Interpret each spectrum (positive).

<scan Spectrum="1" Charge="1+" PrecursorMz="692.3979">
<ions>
<pt mz="70.0654" intensity="98" ion="C4H8N+"/>
<pt mz="72.0811" intensity="85" ion="C4H10N+"/>
<pt mz="86.0965" intensity="96" ion="C5H12N+"/>
<pt mz="127.0871" intensity="33" ion="C6H11N2O+"/>
<pt mz="155.0817" intensity="42" ion="C7H11N2O2+"/>
<pt mz="181.0976" intensity="13" ion="C9H13N2O2+"/>
<pt mz="209.0924" intensity="15" ion="C10H13N2O3+"/>
<pt mz="215.1391" intensity="100" ion="C10H19N2O3+"/>
<pt mz="272.1604" intensity="30" ion="C12H22N3O4+"/>
<pt mz="421.2454" intensity="14"/>
</ions>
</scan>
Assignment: Ion C33H54N7O9+, likely [M+H]+ of C33H53N7O9; structure open. (p = 0.74). It comes off at 288 s.
Candidates, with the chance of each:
- CC(C)CC(NC(=O)C(NC(=O)C1CCCN1C(=O)C1CCC(=O)N1)C(C)C)C(=O)NCC(=O)N1CCCC1C(=O)NC(C(=O)O)C(C)C as [M+H]+ (in silico), p=0.11
- CC(C)CC(NC(=O)C(NC(=O)C1CCCN1C(=O)C(N)CCC(=O)O)C(C)C)C(=O)NCC(=O)N1CCCC1C(=O)NC(C(=O)O)C(C)C as [M+H-H2O]+, p=0.03
- CCC(C)C(NC(=O)C(NC(=O)C1CCCN1C(=O)C1CCC(=O)N1)C(C)C)C(=O)NCC(=O)N1CCCC1C(=O)NC(C(=O)O)C(C)C as [M+H]+ (in silico), p=0.03
- none of these, p=0.83

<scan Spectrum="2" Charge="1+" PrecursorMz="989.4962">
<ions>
<pt mz="70.0654" intensity="74" ion="C4H8N+"/>
<pt mz="86.0966" intensity="15" ion="C5H12N+"/>
<pt mz="91.9126" intensity="6"/>
<pt mz="120.0811" intensity="14" ion="C8H10N+"/>
<pt mz="184.1083" intensity="7" ion="C8H14N3O2+"/>
<pt mz="207.1131" intensity="50" ion="C11H15N2O2+"/>
<pt mz="212.1032" intensity="41" ion="C9H14N3O3+"/>
<pt mz="229.1549" intensity="100" ion="C11H21N2O3+"/>
<pt mz="230.1589" intensity="6"/>
<pt mz="440.2496" intensity="22"/>
</ions>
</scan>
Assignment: Tentative composition C45H69N10O15+. (p = 0.81). It comes off at 280 s.

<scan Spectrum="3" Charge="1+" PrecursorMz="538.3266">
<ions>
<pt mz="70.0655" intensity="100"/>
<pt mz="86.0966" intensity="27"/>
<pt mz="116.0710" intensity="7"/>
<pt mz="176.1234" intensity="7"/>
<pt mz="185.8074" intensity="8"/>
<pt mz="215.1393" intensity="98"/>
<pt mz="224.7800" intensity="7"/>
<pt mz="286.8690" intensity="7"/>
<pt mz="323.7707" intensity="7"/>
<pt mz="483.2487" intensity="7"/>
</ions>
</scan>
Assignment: Small ions: 116.0710 C5H10NO2+, 86.0966 C5H12N+, 70.0655 C4H8N+. Often a marker: 86.0966 (leucine or isoleucine immonium), 70.0655 (proline immonium); isomers are possible. No confident formula. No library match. It comes off at 299 s.

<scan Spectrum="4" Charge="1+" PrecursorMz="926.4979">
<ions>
<pt mz="70.0654" intensity="100" ion="C4H8N+"/>
<pt mz="72.0810" intensity="17" ion="C4H10N+"/>
<pt mz="98.0602" intensity="6" ion="C5H8NO+"/>
<pt mz="120.0810" intensity="18" ion="C8H10N+"/>
<pt mz="126.0553" intensity="12" ion="C6H8NO2+"/>
<pt mz="169.1338" intensity="18" ion="C9H17N2O+"/>
<pt mz="197.1288" intensity="13" ion="C10H17N2O2+"/>
<pt mz="217.1334" intensity="14" ion="C13H17N2O+"/>
<pt mz="245.1134" intensity="11" ion="C10H17N2O5+"/>
<pt mz="245.1285" intensity="13" ion="C14H17N2O2+"/>
</ions>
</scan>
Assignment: Tentatively CCC(C)C(NC(=O)C(Cc1ccccc1)NC(=O)C1CCCN1C(=O)C1CCCN1C(=O)C(N)C(C)C)C(=O)NC(CCC(N)=O)C(=O)N1CCCC1C(=O)NC(CCC(=O)O)C(=O)O or a related isomer (C45H67N9O12, [M+H]+). (p = 0.52). It comes off at 275 s.
Candidates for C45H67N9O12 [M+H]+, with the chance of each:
- CCC(C)C(NC(=O)C(Cc1ccccc1)NC(=O)C1CCCN1C(=O)C1CCCN1C(=O)C(N)C(C)C)C(=O)NC(CCC(N)=O)C(=O)N1CCCC1C(=O)NC(CCC(=O)O)C(=O)O, p=0.15
- CC(C)CC(NC(=O)C(Cc1ccccc1)NC(=O)C1CCCN1C(=O)C1CCCN1C(=O)C(N)C(C)C)C(=O)NC(CCC(N)=O)C(=O)N1CCCC1C(=O)NC(CCC(=O)O)C(=O)O (in silico), p=0.04
- none of these, p=0.81

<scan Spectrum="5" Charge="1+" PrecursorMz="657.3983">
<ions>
<pt mz="70.0654" intensity="100" ion="C4H8N+"/>
<pt mz="72.0811" intensity="30" ion="C4H10N+"/>
<pt mz="86.0965" intensity="11" ion="C5H12N+"/>
<pt mz="171.1497" intensity="8" ion="C9H19N2O+"/>
<pt mz="199.1444" intensity="19" ion="C10H19N2O2+"/>
<pt mz="263.1391" intensity="44" ion="C14H19N2O3+"/>
<pt mz="360.1919" intensity="71" ion="C19H26N3O4+"/>
<pt mz="361.1951" intensity="26"/>
<pt mz="425.8989" intensity="5"/>
<pt mz="594.7070" intensity="6"/>
</ions>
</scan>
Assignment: Tentatively CC(C)C(N)C(=O)NC(C(=O)NC(C(=O)N1CCCC1C(=O)N1CCCC1C(=O)NC(Cc1ccccc1)C(=O)O)C(C)C)C(C)C or a related isomer (C34H52N6O7, [M+H]+). Likely class: Polypeptides. (p = 0.65). It comes off at 288 s.
Candidates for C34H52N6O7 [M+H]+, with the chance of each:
- CC(C)C(N)C(=O)NC(C(=O)NC(C(=O)N1CCCC1C(=O)N1CCCC1C(=O)NC(Cc1ccccc1)C(=O)O)C(C)C)C(C)C, p=0.65
- none of these, p=0.35

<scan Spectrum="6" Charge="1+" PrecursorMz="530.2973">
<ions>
<pt mz="70.0654" intensity="100" ion="C4H8N+"/>
<pt mz="86.0965" intensity="24" ion="C5H12N+"/>
<pt mz="116.0710" intensity="6" ion="C5H10NO2+"/>
<pt mz="120.0810" intensity="12" ion="C8H10N+"/>
<pt mz="127.0869" intensity="6" ion="C6H11N2O+"/>
<pt mz="155.0819" intensity="18" ion="C7H11N2O2+"/>
<pt mz="169.1338" intensity="11" ion="C9H17N2O+"/>
<pt mz="217.1339" intensity="6" ion="C13H17N2O+"/>
<pt mz="229.1547" intensity="33" ion="C11H21N2O3+"/>
<pt mz="263.1392" intensity="6" ion="C14H19N2O3+"/>
</ions>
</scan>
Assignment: Tentatively CCC(C)C(NC(=O)C1CCCN1C(=O)CNC(=O)C1CCCN1C(=O)C(N)Cc1ccccc1)C(=O)O or a related isomer (C27H39N5O6, [M+H]+). (p = 0.52). It comes off at 275 s.
Candidates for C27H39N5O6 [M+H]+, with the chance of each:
- CCC(C)C(NC(=O)C1CCCN1C(=O)CNC(=O)C1CCCN1C(=O)C(N)Cc1ccccc1)C(=O)O, p=0.40
- CC(C)CC(NC(=O)C1CCCN1C(=O)CNC(=O)C1CCCN1C(=O)C(N)Cc1ccccc1)C(=O)O (in silico), p=0.04
- none of these, p=0.56

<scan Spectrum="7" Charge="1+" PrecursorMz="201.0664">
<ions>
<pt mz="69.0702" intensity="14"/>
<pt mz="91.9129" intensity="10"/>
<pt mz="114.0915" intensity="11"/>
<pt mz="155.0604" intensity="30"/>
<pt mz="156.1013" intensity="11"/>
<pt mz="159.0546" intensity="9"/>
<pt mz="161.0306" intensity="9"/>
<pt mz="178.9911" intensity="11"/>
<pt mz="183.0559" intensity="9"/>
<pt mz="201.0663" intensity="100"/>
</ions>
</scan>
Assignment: Tentative composition C11H9N2O2+. It comes off at 272 s.

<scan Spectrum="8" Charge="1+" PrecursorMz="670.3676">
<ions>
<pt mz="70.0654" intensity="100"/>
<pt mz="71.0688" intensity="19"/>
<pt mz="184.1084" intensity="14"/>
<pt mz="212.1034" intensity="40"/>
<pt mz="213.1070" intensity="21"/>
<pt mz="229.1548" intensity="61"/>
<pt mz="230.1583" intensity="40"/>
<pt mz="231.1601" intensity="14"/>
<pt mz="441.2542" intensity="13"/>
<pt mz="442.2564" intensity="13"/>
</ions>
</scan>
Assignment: Ion C30H50N7O10+, likely [M+H]+ of C30H49N7O10; structure open. What was isolated is the M+2 isotope of that ion. (p = 0.76). It comes off at 247 s.

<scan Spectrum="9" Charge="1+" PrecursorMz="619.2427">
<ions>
<pt mz="70.0654" intensity="100" ion="C4H8N+"/>
<pt mz="116.0709" intensity="19" ion="C5H10NO2+"/>
<pt mz="167.0188" intensity="3"/>
<pt mz="182.0440" intensity="3"/>
<pt mz="232.0633" intensity="6"/>
<pt mz="357.1119" intensity="19" ion="C15H21N2O6S+"/>
</ions>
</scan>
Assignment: Ion C29H39N4O9S+, likely [M+H]+ of C29H38N4O9S; structure open. Likely class: Carboxylic acids and derivatives. (p = 0.82). It comes off at 347 s.

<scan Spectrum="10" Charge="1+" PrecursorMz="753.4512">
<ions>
<pt mz="70.0654" intensity="82" ion="C4H8N+"/>
<pt mz="86.0965" intensity="28" ion="C5H12N+"/>
<pt mz="147.0770" intensity="24" ion="C5H11N2O3+"/>
<pt mz="169.1336" intensity="18" ion="C9H17N2O+"/>
<pt mz="173.1287" intensity="17" ion="C8H17N2O2+"/>
<pt mz="201.1240" intensity="18" ion="C9H17N2O3+"/>
<pt mz="212.1033" intensity="28" ion="C9H14N3O3+"/>
<pt mz="229.1546" intensity="50" ion="C11H21N2O3+"/>
<pt mz="244.1293" intensity="100" ion="C10H18N3O4+"/>
<pt mz="440.2499" intensity="17"/>
</ions>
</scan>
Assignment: Ion C35H61N8O10+, likely [M+H]+ of C35H60N8O10; structure open. Likely class: Polypeptides. (p = 0.89). It comes off at 241 s.

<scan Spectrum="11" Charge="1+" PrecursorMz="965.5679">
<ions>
<pt mz="70.0654" intensity="100" ion="C4H8N+"/>
<pt mz="86.0966" intensity="27" ion="C5H12N+"/>
<pt mz="98.0602" intensity="7" ion="C5H8NO+"/>
<pt mz="126.0552" intensity="6" ion="C6H8NO2+"/>
<pt mz="183.1500" intensity="24" ion="C10H19N2O+"/>
<pt mz="195.1134" intensity="6" ion="C10H15N2O2+"/>
<pt mz="211.1445" intensity="18" ion="C11H19N2O2+"/>
<pt mz="215.1390" intensity="12" ion="C10H19N2O3+"/>
<pt mz="230.1138" intensity="4"/>
<pt mz="308.1969" intensity="4" ion="C16H26N3O3+"/>
</ions>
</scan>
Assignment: Tentative composition C45H77N10O13+. (p = 0.61). It comes off at 257 s.
Candidates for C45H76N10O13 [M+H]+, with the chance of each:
- CCC(C)C(N)C(=O)N1CCCC1C(=O)N1CCCC1C(=O)NC(CC(C)C)C(=O)NC(C(=O)NC(CCC(N)=O)C(=O)NC(C(=O)N1CCCC1C(=O)NC(C(=O)O)C(C)C)C(C)O)C(C)O, p=0.12
- none of these, p=0.88

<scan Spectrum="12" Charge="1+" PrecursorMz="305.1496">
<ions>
<pt mz="130.0655" intensity="32" ion="C9H8N+ loss of C7H13NO4"/>
<pt mz="132.0448" intensity="21" ion="C8H6NO+ loss of C8H15NO3"/>
<pt mz="157.0762" intensity="21" ion="C10H9N2+ loss of C6H12O4"/>
<pt mz="158.0601" intensity="57" ion="C10H8NO+ loss of C6H13NO3"/>
<pt mz="175.0870" intensity="51" ion="C10H11N2O+ loss of C6H10O3"/>
<pt mz="176.0906" intensity="5"/>
<pt mz="219.0766" intensity="100" ion="C11H11N2O3+ loss of C5H10O"/>
<pt mz="220.0801" intensity="13"/>
<pt mz="243.1496" intensity="5" ion="C15H19N2O+ loss of CH2O3"/>
<pt mz="305.1501" intensity="6" ion="C16H21N2O4+ precursor"/>
</ions>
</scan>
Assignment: Ion C16H21N2O4+, likely [M+H]+ of C16H20N2O4; structure open. (p = 0.81). It comes off at 333 s.

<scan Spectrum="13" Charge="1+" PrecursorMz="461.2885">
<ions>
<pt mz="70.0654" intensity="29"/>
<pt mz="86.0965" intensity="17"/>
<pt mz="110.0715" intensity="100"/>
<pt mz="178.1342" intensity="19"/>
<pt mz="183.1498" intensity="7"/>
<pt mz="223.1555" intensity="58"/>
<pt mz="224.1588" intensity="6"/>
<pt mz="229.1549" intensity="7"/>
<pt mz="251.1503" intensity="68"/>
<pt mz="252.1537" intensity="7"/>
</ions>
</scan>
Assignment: Small ions: 110.0715 C5H8N3+, 86.0965 C5H12N+, 70.0654 C4H8N+. Often a marker: 110.0715 (histidine immonium), 86.0965 (leucine or isoleucine immonium), 70.0654 (proline immonium); isomers are possible. No confident formula. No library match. It comes off at 233 s.

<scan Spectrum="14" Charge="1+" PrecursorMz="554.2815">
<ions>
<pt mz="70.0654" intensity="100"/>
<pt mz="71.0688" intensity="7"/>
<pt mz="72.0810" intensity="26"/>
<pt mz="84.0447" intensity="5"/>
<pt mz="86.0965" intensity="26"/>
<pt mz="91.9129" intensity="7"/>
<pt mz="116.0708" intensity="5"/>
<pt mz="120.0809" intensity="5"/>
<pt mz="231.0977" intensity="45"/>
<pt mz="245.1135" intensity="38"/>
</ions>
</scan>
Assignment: Small ions: 86.0965 C5H12N+, 84.0447 C4H6NO+, 72.0810 C4H10N+, 70.0654 C4H8N+. Often a marker: 86.0965 (leucine or isoleucine immonium), 70.0654 (proline immonium); isomers are possible. No confident formula. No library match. It comes off at 244 s.

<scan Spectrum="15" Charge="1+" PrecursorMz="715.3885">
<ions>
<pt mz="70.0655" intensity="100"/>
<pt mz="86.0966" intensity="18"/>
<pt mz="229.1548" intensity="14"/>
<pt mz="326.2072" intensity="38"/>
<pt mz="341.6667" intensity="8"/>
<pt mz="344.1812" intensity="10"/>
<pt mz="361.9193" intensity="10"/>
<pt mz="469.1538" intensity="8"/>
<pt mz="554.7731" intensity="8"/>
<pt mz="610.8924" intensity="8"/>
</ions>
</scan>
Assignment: Small ions: 86.0966 C5H12N+, 70.0655 C4H8N+. Often a marker: 86.0966 (leucine or isoleucine immonium), 70.0655 (proline immonium); isomers are possible. No confident formula. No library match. It comes off at 266 s.

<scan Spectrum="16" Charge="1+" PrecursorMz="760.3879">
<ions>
<pt mz="70.0654" intensity="99" ion="C4H8N+"/>
<pt mz="86.0966" intensity="9" ion="C5H12N+"/>
<pt mz="91.9115" intensity="7"/>
<pt mz="110.0714" intensity="7" ion="C5H8N3+"/>
<pt mz="173.1290" intensity="12" ion="C8H17N2O2+"/>
<pt mz="201.1242" intensity="12" ion="C9H17N2O3+"/>
<pt mz="217.1338" intensity="13" ion="C13H17N2O+"/>
<pt mz="245.1134" intensity="100" ion="C10H17N2O5+"/>
<pt mz="274.9254" intensity="7"/>
<pt mz="489.2344" intensity="9"/>
</ions>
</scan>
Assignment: Tentative composition C36H54N7O11+. (p = 0.65). It comes off at 243 s.

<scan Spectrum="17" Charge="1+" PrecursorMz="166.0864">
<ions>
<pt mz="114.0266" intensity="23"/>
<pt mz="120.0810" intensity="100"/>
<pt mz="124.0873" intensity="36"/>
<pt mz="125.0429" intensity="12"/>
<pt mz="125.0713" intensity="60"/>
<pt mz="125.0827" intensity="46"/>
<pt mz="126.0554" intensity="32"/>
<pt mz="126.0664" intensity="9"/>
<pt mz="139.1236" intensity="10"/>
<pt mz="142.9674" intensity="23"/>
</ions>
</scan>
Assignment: Ion C9H12NO2+, likely [M+H]+ of C9H11NO2; structure open. It comes off at 361 s.

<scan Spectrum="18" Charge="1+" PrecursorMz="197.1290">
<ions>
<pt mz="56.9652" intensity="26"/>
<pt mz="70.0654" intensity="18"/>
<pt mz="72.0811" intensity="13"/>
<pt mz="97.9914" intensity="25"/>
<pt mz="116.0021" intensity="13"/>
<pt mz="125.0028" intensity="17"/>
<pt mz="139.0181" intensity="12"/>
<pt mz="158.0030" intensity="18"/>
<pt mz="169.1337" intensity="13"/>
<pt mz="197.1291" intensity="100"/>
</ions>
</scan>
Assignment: Tentative composition C10H17N2O2+. May be an in-source fragment. It comes off at 255 s.

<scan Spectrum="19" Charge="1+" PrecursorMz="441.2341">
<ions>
<pt mz="70.0655" intensity="100" ion="C4H8N+"/>
<pt mz="71.0689" intensity="4"/>
<pt mz="72.0811" intensity="5" ion="C4H10N+"/>
<pt mz="86.0965" intensity="9" ion="C5H12N+"/>
<pt mz="116.0708" intensity="10" ion="C5H10NO2+"/>
<pt mz="197.1292" intensity="10" ion="C10H17N2O2+"/>
<pt mz="199.1087" intensity="7" ion="C9H15N2O3+"/>
<pt mz="217.1186" intensity="94" ion="C9H17N2O4+"/>
<pt mz="218.1220" intensity="10"/>
<pt mz="229.1544" intensity="6" ion="C11H21N2O3+"/>
</ions>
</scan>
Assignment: Ion C20H33N4O7+, likely [M+H]+ of C20H32N4O7; structure open. Likely class: Polypeptides. (p = 0.74). It comes off at 224 s.

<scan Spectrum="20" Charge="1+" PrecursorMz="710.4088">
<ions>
<pt mz="70.0654" intensity="72" ion="C4H8N+"/>
<pt mz="72.0811" intensity="100" ion="C4H10N+"/>
<pt mz="86.0965" intensity="49" ion="C5H12N+"/>
<pt mz="127.0870" intensity="16" ion="C6H11N2O+"/>
<pt mz="155.0817" intensity="21" ion="C7H11N2O2+"/>
<pt mz="169.1338" intensity="25" ion="C9H17N2O+"/>
<pt mz="209.0926" intensity="15" ion="C10H13N2O3+"/>
<pt mz="215.1392" intensity="63" ion="C10H19N2O3+"/>
<pt mz="272.1602" intensity="17" ion="C12H22N3O4+"/>
<pt mz="280.1658" intensity="12" ion="C14H22N3O3+"/>
</ions>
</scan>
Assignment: [M+H]+ of C33H55N7O10; probably CC(C)CC(NC(=O)C(NC(=O)C1CCCN1C(=O)C(N)CCC(=O)O)C(C)C)C(=O)NCC(=O)N1CCCC1C(=O)NC(C(=O)O)C(C)C or a near isomer. (p = 0.74). It comes off at 252 s.
Candidates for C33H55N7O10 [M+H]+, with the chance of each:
- CC(C)CC(NC(=O)C(NC(=O)C1CCCN1C(=O)C(N)CCC(=O)O)C(C)C)C(=O)NCC(=O)N1CCCC1C(=O)NC(C(=O)O)C(C)C, p=0.74
- none of these, p=0.26

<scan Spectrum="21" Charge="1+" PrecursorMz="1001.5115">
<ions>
<pt mz="70.0654" intensity="100" ion="C4H8N+"/>
<pt mz="120.0810" intensity="18" ion="C8H10N+"/>
<pt mz="136.0762" intensity="17" ion="C8H10NO+"/>
<pt mz="155.0817" intensity="42" ion="C7H11N2O2+"/>
<pt mz="183.1498" intensity="36" ion="C10H19N2O+"/>
<pt mz="217.1337" intensity="5" ion="C13H17N2O+"/>
<pt mz="230.1138" intensity="32" ion="C9H16N3O4+"/>
<pt mz="233.1286" intensity="14" ion="C13H17N2O2+"/>
<pt mz="261.1225" intensity="9"/>
<pt mz="337.2239" intensity="24"/>
</ions>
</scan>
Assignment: Tentatively CCC(C)C(NC(=O)C1CCCN1C(=O)CNC(=O)C1CCCN1C(=O)C(Cc1ccccc1)NC(=O)C1CCCN1C(=O)C(N)Cc1ccc(O)cc1)C(=O)N1CCCC1C(=O)NC(CC(N)=O)C(=O)O or a related isomer (C50H68N10O12, [M+H]+). (p = 0.51). It comes off at 281 s.
Candidates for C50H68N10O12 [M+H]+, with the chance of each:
- CCC(C)C(NC(=O)C1CCCN1C(=O)CNC(=O)C1CCCN1C(=O)C(Cc1ccccc1)NC(=O)C1CCCN1C(=O)C(N)Cc1ccc(O)cc1)C(=O)N1CCCC1C(=O)NC(CC(N)=O)C(=O)O, p=0.41
- none of these, p=0.59

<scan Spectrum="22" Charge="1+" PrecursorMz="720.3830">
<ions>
<pt mz="70.0655" intensity="79" ion="C4H8N+"/>
<pt mz="72.0812" intensity="12" ion="C4H10N+"/>
<pt mz="91.9118" intensity="9"/>
<pt mz="114.0915" intensity="10" ion="C6H12NO+"/>
<pt mz="263.1397" intensity="77" ion="C14H19N2O3+"/>
<pt mz="264.1433" intensity="8"/>
<pt mz="360.1923" intensity="100" ion="C19H26N3O4+"/>
<pt mz="361.1956" intensity="24"/>
<pt mz="451.8799" intensity="7"/>
<pt mz="608.3857" intensity="7"/>
</ions>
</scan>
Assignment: Ion C35H54N5O11+, likely [M+H]+ of C35H53N5O11; structure open. (p = 0.76). It comes off at 303 s.

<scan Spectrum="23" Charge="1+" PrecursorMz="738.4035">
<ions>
<pt mz="70.0654" intensity="100" ion="C4H8N+"/>
<pt mz="110.0714" intensity="35" ion="C5H8N3+"/>
<pt mz="116.0709" intensity="34" ion="C5H10NO2+"/>
<pt mz="152.0822" intensity="63" ion="C7H10N3O+"/>
<pt mz="183.1498" intensity="96" ion="C10H19N2O+"/>
<pt mz="211.1445" intensity="63" ion="C11H19N2O2+"/>
<pt mz="236.1031" intensity="30" ion="C11H14N3O3+"/>
<pt mz="247.1551" intensity="49"/>
<pt mz="275.1505" intensity="31"/>
<pt mz="293.1609" intensity="50"/>
</ions>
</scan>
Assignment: Ion C34H56N7O11+, likely [M+H]+ of C34H55N7O11; structure open. (p = 0.75). It comes off at 254 s.
Candidates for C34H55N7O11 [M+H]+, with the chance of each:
- CC(C)CC(NC(=O)C1CCCN1C(=O)C(CC(C)C)NC(=O)C(Cc1cnc[nH]1)NCC(=O)C(O)C(O)C(O)CO)C(=O)N1CCCC1C(=O)O (in silico), p=0.13
- none of these, p=0.87

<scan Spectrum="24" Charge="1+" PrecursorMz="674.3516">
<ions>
<pt mz="70.0654" intensity="100" ion="C4H8N+"/>
<pt mz="72.0809" intensity="4"/>
<pt mz="86.0965" intensity="4" ion="C5H12N+"/>
<pt mz="98.0601" intensity="5" ion="C5H8NO+"/>
<pt mz="101.0711" intensity="4" ion="C4H9N2O+"/>
<pt mz="115.0867" intensity="5" ion="C5H11N2O+"/>
<pt mz="120.0811" intensity="30" ion="C8H10N+"/>
<pt mz="217.1337" intensity="25" ion="C13H17N2O+"/>
<pt mz="226.1187" intensity="13" ion="C10H16N3O3+"/>
<pt mz="245.1287" intensity="11" ion="C14H17N2O2+"/>
</ions>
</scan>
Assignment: Tentatively CC(C)C(NC(=O)C(CO)NC(=O)C(CCC(N)=O)NC(=O)C1CCCN1C(=O)C1CCCN1C(=O)C(N)Cc1ccccc1)C(=O)O or a related isomer (C32H47N7O9, [M+H]+). (p = 0.70). It comes off at 246 s.
Candidates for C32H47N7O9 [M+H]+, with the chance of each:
- CC(C)C(NC(=O)C(CO)NC(=O)C(CCC(N)=O)NC(=O)C1CCCN1C(=O)C1CCCN1C(=O)C(N)Cc1ccccc1)C(=O)O, p=0.70
- none of these, p=0.30

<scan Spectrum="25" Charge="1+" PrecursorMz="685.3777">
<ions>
<pt mz="70.0654" intensity="92" ion="C4H8N+"/>
<pt mz="71.0688" intensity="5"/>
<pt mz="86.0965" intensity="81" ion="C5H12N+"/>
<pt mz="215.1392" intensity="33" ion="C10H19N2O3+"/>
<pt mz="229.1548" intensity="21" ion="C11H21N2O3+"/>
<pt mz="230.1138" intensity="6" ion="C9H16N3O4+"/>
<pt mz="231.0978" intensity="65" ion="C9H15N2O5+"/>
<pt mz="243.1342" intensity="100" ion="C11H19N2O4+"/>
<pt mz="244.1375" intensity="5"/>
<pt mz="356.2189" intensity="32" ion="C17H30N3O5+"/>
</ions>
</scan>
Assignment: Ion C31H53N6O11+, likely [M+H]+ of C31H52N6O11; structure open. Likely class: Carboxylic acids and derivatives. (p = 0.83). It comes off at 247 s.

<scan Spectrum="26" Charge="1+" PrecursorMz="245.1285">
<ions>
<pt mz="66.9705" intensity="2"/>
<pt mz="70.0655" intensity="11" ion="C4H8N+ loss of C10H9NO2"/>
<pt mz="81.0450" intensity="3" ion="C4H5N2+ loss of C10H12O2"/>
<pt mz="91.9117" intensity="4"/>
<pt mz="113.8407" intensity="2"/>
<pt mz="120.0811" intensity="12" ion="C8H10N+ loss of C6H7NO2"/>
<pt mz="151.0869" intensity="8" ion="C8H11N2O+ loss of C6H6O"/>
<pt mz="175.0871" intensity="4" ion="C10H11N2O+ loss of C4H6O"/>
<pt mz="176.9257" intensity="3"/>
<pt mz="245.1286" intensity="100" ion="C14H17N2O2+ precursor"/>
</ions>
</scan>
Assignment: Tentatively cyclo(L-Phe-D-Pro), O=C1NC(Cc2ccccc2)C(=O)N2CCCC12 or a related isomer (C14H16N2O2, [M+H]+). Likely class: Carboxylic acids and derivatives. (p = 0.60). It comes off at 302 s.
Candidates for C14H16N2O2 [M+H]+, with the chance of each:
- cyclo(L-Phe-D-Pro), O=C1NC(Cc2ccccc2)C(=O)N2CCCC12, p=0.39
- none of these, p=0.61

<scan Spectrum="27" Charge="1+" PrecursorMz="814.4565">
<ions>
<pt mz="70.0654" intensity="40" ion="C4H8N+"/>
<pt mz="72.0810" intensity="9" ion="C4H10N+"/>
<pt mz="147.0767" intensity="29" ion="C5H11N2O3+"/>
<pt mz="169.1337" intensity="14" ion="C9H17N2O+"/>
<pt mz="227.1029" intensity="8" ion="C10H15N2O4+"/>
<pt mz="227.1753" intensity="10" ion="C12H23N2O2+"/>
<pt mz="244.1292" intensity="100" ion="C10H18N3O4+"/>
<pt mz="245.1327" intensity="7"/>
<pt mz="311.1958" intensity="9"/>
<pt mz="440.2499" intensity="7"/>
</ions>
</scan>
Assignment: Tentative composition C37H64N7O13+. (p = 0.80). It comes off at 273 s.

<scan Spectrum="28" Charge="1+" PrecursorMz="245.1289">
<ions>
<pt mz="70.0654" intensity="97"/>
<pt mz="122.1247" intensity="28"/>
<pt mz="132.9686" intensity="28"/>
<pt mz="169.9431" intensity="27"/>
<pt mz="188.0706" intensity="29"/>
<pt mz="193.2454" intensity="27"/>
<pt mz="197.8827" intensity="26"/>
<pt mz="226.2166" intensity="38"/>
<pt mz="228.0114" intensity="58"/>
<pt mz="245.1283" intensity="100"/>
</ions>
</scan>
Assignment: Ion C14H17N2O2+, likely [M+H]+ of C14H16N2O2; structure open. Much of the strong signal is not assigned to this ion. It comes off at 358 s.

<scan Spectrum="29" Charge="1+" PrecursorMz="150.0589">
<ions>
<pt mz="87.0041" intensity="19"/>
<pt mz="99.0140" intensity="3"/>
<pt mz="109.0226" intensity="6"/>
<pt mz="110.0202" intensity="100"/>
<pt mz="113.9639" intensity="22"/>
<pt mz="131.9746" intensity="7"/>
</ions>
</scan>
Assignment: Ion formula C5H12NO2S+; adduct and structure open. Much of the strong signal is not assigned to this ion. It comes off at 361 s.

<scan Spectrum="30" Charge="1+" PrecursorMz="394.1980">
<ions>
<pt mz="70.0654" intensity="78" ion="C4H8N+"/>
<pt mz="72.0811" intensity="14" ion="C4H10N+"/>
<pt mz="84.0445" intensity="12" ion="C4H6NO+"/>
<pt mz="86.0965" intensity="100" ion="C5H12N+"/>
<pt mz="116.0709" intensity="21" ion="C5H10NO2+"/>
<pt mz="120.0812" intensity="22" ion="C8H10N+"/>
<pt mz="166.0864" intensity="17" ion="C9H12NO2+"/>
<pt mz="183.1129" intensity="5" ion="C9H15N2O2+"/>
<pt mz="229.1188" intensity="19" ion="C10H17N2O4+ loss of C9H11NO2"/>
<pt mz="281.1131" intensity="12" ion="C13H17N2O5+ loss of C6H11NO"/>
</ions>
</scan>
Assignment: Ion C19H28N3O6+, likely [M+H]+ of C19H27N3O6; structure open. (p = 0.95). It comes off at 240 s.
Candidates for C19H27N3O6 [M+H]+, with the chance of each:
- Ile-Asp-Phe, CCC(C)C(N)C(=O)NC(CC(=O)O)C(=O)NC(Cc1ccccc1)C(=O)O, p=0.20
- Leu-Asp-Phe, CC(C)CC(N)C(=O)NC(CC(=O)O)C(=O)NC(Cc1ccccc1)C(=O)O, p=0.11
- none of these, p=0.69

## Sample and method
Organism or sample type: Staphylococcus aureus
MS platform: Q Exactive
Preparation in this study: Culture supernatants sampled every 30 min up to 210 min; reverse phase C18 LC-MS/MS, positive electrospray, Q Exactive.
Material: culture supernatant
Method: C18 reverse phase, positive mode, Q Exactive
Medium: RPMI + 10% LB
Time: 210 min
Project: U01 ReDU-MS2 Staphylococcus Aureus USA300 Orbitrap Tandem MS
Keywords: RPMI, CA-MHB, Exo-metabolomics
